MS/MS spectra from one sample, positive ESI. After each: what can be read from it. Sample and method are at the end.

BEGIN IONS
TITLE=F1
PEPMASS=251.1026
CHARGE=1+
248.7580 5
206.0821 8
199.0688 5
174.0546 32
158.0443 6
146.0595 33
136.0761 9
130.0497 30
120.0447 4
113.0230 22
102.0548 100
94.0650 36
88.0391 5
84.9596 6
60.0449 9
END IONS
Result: [M+H]+ of C12H14N2O4; a weak lead is methyl 4-(2-aminophenyl)-2-formamido-4-oxobutanoate, COC(=O)C(CC(=O)c1ccccc1N)NC=O or something close to it. Likely class: Carboxylic acids and derivatives. (p = 0.51). Retention 3.1 min.
Fragment ions: 174.0546 C10H8NO2+ (loss of C2H7NO2) | 158.0443 C6H8NO4+ (loss of C6H7N) | 146.0595 C9H8NO+ | 136.0761 C8H10NO+ | 130.0497 C5H8NO3+ | 120.0447 C7H6NO+ | 113.0230 C5H5O3+ | 102.0548 C4H8NO2+ | 94.0650 C6H8N+ | 88.0391 C3H6NO2+ | 60.0449 C2H6NO+
Structure candidates for C12H14N2O4 [M+H]+, most likely first: methyl 4-(2-aminophenyl)-2-formamido-4-oxobutanoate, COC(=O)C(CC(=O)c1ccccc1N)NC=O 0.34 | other 0.66

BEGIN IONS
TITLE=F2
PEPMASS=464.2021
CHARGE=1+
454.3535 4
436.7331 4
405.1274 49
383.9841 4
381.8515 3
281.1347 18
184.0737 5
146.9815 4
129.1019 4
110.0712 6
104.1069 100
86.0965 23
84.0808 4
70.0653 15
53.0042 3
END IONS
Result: Tentative composition C18H36NNaO9P+. Another ion of the same compound would help confirm this. (p = 0.69). Retention 3.2 min.
Fragment ions: 405.1274 C15H27NaO9P+ (loss of C3H9N) | 281.1347 C13H22NaO5+ | 104.1069 C5H14NO+ | 86.0965 C5H12N+ | 84.0808 C5H10N+ | 70.0653 C4H8N+

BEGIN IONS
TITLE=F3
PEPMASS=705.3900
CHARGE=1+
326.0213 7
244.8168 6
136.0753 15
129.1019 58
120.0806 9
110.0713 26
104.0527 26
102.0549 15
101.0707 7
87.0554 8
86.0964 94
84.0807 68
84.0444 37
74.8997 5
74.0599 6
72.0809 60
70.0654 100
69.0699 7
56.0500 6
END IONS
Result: Fragments with one fitting formula: 136.0753 C8H10NO+, 129.1019 C6H13N2O+, 120.0806 C8H10N+, 110.0713 C5H8N3+, 102.0549 C4H8NO2+, 101.0707 C4H9N2O+, 87.0554 C3H7N2O+, 86.0964 C5H12N+, 84.0807 C5H10N+, 84.0444 C4H6NO+, 74.0599 C3H8NO+, 72.0809 C4H10N+, 70.0654 C4H8N+, 69.0699 C5H9+. Tentative formulas, best first: C32H57N4O13+, score 0.28. Retention 4.3 min.

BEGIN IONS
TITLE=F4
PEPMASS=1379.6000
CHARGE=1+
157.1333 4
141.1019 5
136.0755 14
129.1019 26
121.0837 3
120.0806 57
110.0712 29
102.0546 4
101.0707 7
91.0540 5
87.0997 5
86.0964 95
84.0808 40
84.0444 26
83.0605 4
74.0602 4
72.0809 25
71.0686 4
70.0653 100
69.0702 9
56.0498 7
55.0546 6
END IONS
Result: Fragments with one fitting formula: 136.0755 C8H10NO+, 129.1019 C6H13N2O+, 120.0806 C8H10N+, 110.0712 C5H8N3+, 101.0707 C4H9N2O+, 86.0964 C5H12N+, 84.0808 C5H10N+, 84.0444 C4H6NO+, 72.0809 C4H10N+, 70.0653 C4H8N+, 69.0702 C5H9+, 56.0498 C3H6N+, 55.0546 C4H7+. Retention 4.6 min.

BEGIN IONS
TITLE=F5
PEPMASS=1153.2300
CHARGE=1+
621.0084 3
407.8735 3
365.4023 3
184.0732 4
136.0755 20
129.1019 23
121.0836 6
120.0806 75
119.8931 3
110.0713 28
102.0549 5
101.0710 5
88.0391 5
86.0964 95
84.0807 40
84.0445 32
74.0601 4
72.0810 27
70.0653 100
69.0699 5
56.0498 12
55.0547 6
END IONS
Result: Fragments with one fitting formula: 136.0755 C8H10NO+, 129.1019 C6H13N2O+, 120.0806 C8H10N+, 110.0713 C5H8N3+, 101.0710 C4H9N2O+, 86.0964 C5H12N+, 84.0807 C5H10N+, 84.0445 C4H6NO+, 72.0810 C4H10N+, 70.0653 C4H8N+, 69.0699 C5H9+, 56.0498 C3H6N+, 55.0547 C4H7+. Retention 4.7 min.

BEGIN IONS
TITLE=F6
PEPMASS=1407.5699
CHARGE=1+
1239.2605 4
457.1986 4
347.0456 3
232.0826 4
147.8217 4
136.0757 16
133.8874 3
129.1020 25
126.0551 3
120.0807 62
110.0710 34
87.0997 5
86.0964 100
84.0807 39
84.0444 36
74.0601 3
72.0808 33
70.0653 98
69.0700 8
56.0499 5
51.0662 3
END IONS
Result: Fragments with one fitting formula: 136.0757 C8H10NO+, 129.1020 C6H13N2O+, 120.0807 C8H10N+, 110.0710 C5H8N3+, 86.0964 C5H12N+, 84.0807 C5H10N+, 84.0444 C4H6NO+, 72.0808 C4H10N+, 70.0653 C4H8N+, 69.0700 C5H9+, 56.0499 C3H6N+. Retention 4.7 min.

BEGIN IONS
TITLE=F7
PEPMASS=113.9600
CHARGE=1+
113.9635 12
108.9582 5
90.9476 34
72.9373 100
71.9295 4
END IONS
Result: Likely inorganic or metal-containing ion. (p = 0.80). Retention 4.9 min.

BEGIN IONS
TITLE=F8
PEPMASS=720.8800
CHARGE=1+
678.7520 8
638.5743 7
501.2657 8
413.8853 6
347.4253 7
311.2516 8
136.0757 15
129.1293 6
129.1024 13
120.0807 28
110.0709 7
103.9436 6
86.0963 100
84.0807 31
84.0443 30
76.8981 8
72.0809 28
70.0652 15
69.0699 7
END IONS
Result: Fragments with one fitting formula: 136.0757 C8H10NO+, 129.1024 C6H13N2O+, 120.0807 C8H10N+, 110.0709 C5H8N3+, 86.0963 C5H12N+, 84.0807 C5H10N+, 84.0443 C4H6NO+, 72.0809 C4H10N+, 70.0652 C4H8N+, 69.0699 C5H9+. Retention 5.2 min.

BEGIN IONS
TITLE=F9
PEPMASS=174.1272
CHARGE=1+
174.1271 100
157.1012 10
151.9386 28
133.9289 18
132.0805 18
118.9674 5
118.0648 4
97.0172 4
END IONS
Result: Ion C12H16N+, likely [M+H]+ of C12H15N; structure open. Retention 5.3 min.

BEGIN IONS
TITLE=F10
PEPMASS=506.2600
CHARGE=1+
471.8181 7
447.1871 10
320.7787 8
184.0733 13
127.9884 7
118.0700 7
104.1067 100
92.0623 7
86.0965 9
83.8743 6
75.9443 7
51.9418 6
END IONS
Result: Neutral losses: C3H9N to 447.1871. Fragments with one fitting formula: 104.1067 C5H14NO+, 86.0965 C5H12N+. Retention 5.6 min.

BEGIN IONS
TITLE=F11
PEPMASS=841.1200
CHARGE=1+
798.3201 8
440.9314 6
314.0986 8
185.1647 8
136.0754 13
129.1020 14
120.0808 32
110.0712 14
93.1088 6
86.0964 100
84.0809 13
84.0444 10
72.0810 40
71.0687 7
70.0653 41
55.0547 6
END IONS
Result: Fragments with one fitting formula: 136.0754 C8H10NO+, 129.1020 C6H13N2O+, 120.0808 C8H10N+, 110.0712 C5H8N3+, 86.0964 C5H12N+, 84.0809 C5H10N+, 84.0444 C4H6NO+, 72.0810 C4H10N+, 70.0653 C4H8N+, 55.0547 C4H7+. Retention 5.9 min.

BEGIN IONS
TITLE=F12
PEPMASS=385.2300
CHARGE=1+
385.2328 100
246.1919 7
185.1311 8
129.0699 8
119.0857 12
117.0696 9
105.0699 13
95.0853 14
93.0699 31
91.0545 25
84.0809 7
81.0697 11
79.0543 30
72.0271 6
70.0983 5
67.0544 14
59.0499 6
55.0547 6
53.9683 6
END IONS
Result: Fragments with one fitting formula: 129.0699 C10H9+, 119.0857 C9H11+, 117.0696 C9H9+, 105.0699 C8H9+, 95.0853 C7H11+, 93.0699 C7H9+, 91.0545 C7H7+, 84.0809 C5H10N+, 81.0697 C6H9+, 79.0543 C6H7+, 67.0544 C5H7+, 55.0547 C4H7+. Tentative formulas, best first: C23H33N2OS+, score 0.31. Retention 6.2 min.

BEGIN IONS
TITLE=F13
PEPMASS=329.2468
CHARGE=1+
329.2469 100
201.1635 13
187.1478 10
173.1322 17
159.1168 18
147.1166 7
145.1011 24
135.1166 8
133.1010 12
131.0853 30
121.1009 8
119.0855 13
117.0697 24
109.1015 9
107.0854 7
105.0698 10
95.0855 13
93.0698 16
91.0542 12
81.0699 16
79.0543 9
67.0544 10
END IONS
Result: Probably FA 22:5;O, C22H34O3, as [M+H-H2O]+. (p = 0.84). Retention 6.4 min.
Fragment ions: 329.2469 C22H33O2+ precursor | 201.1635 C15H21+ | 187.1478 C14H19+ | 173.1322 C13H17+ | 159.1168 C12H15+ | 147.1166 C11H15+ | 145.1011 C11H13+ | 135.1166 C10H15+ | 133.1010 C10H13+ | 131.0853 C10H11+ | 121.1009 C9H13+ | 119.0855 C9H11+ | 117.0697 C9H9+ | 109.1015 C8H13+ | 107.0854 C8H11+ | 105.0698 C8H9+ | 95.0855 C7H11+ | 93.0698 C7H9+ | 91.0542 C7H7+ | 81.0699 C6H9+ | 79.0543 C6H7+ | 67.0544 C5H7+

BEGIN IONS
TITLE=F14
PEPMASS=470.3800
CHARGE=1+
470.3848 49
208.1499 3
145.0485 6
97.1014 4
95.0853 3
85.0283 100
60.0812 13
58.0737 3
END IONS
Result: Fragments with one fitting formula: 85.0283 C4H5O2+, 60.0812 C3H10N+. Retention 6.8 min.

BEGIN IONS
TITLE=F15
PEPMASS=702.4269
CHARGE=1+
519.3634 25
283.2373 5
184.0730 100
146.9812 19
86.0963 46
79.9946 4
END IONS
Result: Tentative composition C34H66NNaO10P+. This scan alone may not settle the call. (p = 0.80). Retention 7.5 min.
Fragment ions: 519.3634 C29H52NaO6+ | 146.9812 C2H5NaO4P+ | 86.0963 C5H12N+

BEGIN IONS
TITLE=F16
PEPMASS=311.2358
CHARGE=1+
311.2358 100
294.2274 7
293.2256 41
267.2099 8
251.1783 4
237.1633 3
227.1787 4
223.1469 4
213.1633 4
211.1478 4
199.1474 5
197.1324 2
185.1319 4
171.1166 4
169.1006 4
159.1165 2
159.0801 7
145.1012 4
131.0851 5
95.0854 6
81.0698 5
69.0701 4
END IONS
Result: A weak lead: FA 22:6, C22H32O2, [M+H-H2O]+. (p = 0.70). Retention 7.7 min.
Fragment ions: 311.2358 C22H31O+ precursor | 293.2256 C22H29+ (loss of H2O) | 267.2099 C20H27+ (loss of C2H4O) | 251.1783 C19H23+ (loss of C3H8O) | 237.1633 C18H21+ (loss of C4H10O) | 227.1787 C17H23+ (loss of C5H8O) | 223.1469 C17H19+ (loss of C5H12O) | 213.1633 C16H21+ (loss of C6H10O) | 211.1478 C16H19+ | 199.1474 C15H19+ | 197.1324 C15H17+ | 185.1319 C14H17+ | 171.1166 C13H15+ | 169.1006 C13H13+ | 159.1165 C12H15+ | 159.0801 C11H11O+ | 145.1012 C11H13+ | 131.0851 C10H11+ | 95.0854 C7H11+ | 81.0698 C6H9+ | 69.0701 C5H9+

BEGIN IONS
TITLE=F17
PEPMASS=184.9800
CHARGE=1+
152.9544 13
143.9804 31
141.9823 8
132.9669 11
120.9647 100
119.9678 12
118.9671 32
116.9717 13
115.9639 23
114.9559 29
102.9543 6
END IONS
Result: Likely inorganic or metal-containing ion. (p = 0.80). Retention 9.9 min.

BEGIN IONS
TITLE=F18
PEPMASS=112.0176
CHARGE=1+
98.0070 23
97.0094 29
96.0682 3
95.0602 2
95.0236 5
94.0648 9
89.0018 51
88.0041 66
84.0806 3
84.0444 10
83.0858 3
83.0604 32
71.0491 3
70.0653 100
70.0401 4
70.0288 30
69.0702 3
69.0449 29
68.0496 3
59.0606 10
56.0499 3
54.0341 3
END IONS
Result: Unknown. Retention 11.7 min.

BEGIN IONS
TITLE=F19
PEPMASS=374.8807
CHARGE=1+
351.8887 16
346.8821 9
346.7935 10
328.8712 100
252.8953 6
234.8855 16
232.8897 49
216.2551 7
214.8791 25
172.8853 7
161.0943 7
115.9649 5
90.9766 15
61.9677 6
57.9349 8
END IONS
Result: Likely inorganic or metal-containing ion. (p = 0.80). Retention 11.9 min.

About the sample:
Species: Mus musculus
Mass spectrometer: Q Exactive
Preparation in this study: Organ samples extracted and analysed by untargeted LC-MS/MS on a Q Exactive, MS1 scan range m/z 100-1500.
Sample: sex: female; material: lung
Study: ABX 3D Mouse Plates 22-28
Accession: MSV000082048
